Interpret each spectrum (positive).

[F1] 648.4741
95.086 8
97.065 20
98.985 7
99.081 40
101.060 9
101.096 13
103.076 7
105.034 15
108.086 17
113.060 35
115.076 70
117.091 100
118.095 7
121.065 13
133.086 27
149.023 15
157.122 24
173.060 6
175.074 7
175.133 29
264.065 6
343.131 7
Small ions: 121.065 C8H9O+, 117.091 C6H13O2+, 115.076 C6H11O2+, 113.060 C6H9O2+, 103.076 C5H11O2+, 101.096 C6H13O+, 101.060 C5H9O2+, 99.081 C6H11O+, 97.065 C6H9O+, 95.086 C7H11+. tR 1734 s.

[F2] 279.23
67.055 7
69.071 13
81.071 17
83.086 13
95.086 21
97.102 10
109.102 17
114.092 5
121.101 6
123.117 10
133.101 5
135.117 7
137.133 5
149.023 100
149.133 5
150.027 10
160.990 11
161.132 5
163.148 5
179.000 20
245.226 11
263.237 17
Small ions: 163.148 C12H19+, 149.133 C11H17+, 135.117 C10H15+, 97.102 C7H13+, 83.086 C6H11+, 69.071 C5H9+, 67.055 C5H7+. tR 1735 s.

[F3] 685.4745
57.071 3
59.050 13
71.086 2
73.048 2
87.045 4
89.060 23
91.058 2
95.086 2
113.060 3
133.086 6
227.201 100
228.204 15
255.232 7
Small ions: 89.060 C4H9O2+. Often a marker: 89.060 (polyethylene glycol unit); isomers are possible. tR 1735 s.

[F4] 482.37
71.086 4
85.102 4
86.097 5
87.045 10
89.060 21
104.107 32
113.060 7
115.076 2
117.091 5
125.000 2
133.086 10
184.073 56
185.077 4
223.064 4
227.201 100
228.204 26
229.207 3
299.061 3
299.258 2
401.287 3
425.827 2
Small ions: 113.060 C6H9O2+, 104.107 C5H14NO+, 89.060 C4H9O2+, 87.045 C4H7O2+, 86.097 C5H12N+. Often a marker: 104.107 (choline), 89.060 (polyethylene glycol unit); isomers are possible. tR 1737 s.

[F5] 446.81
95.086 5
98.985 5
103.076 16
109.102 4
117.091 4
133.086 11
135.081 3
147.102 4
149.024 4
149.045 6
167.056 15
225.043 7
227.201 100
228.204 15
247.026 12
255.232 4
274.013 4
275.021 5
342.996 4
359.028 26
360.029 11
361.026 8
Small ions: 103.076 C5H11O2+, 95.086 C7H11+. tR 1737 s.

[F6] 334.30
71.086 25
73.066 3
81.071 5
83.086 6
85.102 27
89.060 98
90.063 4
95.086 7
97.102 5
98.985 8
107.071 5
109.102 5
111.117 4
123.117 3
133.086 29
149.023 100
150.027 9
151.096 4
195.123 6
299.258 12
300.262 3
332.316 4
Small ions: 107.071 C4H11O3+, 95.086 C7H11+, 89.060 C4H9O2+, 85.102 C6H13+, 83.086 C6H11+, 81.071 C6H9+, 71.086 C5H11+. Often a marker: 89.060 (polyethylene glycol unit); isomers are possible. tR 1737 s.

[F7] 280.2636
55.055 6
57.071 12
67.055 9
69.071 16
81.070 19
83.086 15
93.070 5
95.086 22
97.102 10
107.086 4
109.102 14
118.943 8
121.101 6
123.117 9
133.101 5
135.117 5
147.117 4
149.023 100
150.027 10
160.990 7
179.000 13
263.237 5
Small ions: 123.117 C9H15+, 121.101 C9H13+, 109.102 C8H13+, 97.102 C7H13+, 95.086 C7H11+, 93.070 C7H9+, 83.086 C6H11+, 81.070 C6H9+, 69.071 C5H9+, 67.055 C5H7+, 57.071 C4H9+. tR 1738 s.

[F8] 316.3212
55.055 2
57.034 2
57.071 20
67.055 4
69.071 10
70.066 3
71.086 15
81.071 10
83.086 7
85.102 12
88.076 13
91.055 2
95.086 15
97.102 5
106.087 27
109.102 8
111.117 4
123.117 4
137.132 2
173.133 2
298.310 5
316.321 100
Small ions: 111.117 C8H15+, 109.102 C8H13+, 106.087 C4H12NO2+, 97.102 C7H13+, 95.086 C7H11+, 91.055 C7H7+, 88.076 C4H10NO+, 85.102 C6H13+, 83.086 C6H11+, 81.071 C6H9+, 71.086 C5H11+, 70.066 C4H8N+, 69.071 C5H9+, 67.055 C5H7+, 57.034 C3H5O+. tR 1739 s.

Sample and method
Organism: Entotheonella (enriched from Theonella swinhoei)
Instrument: Q Exactive
Project: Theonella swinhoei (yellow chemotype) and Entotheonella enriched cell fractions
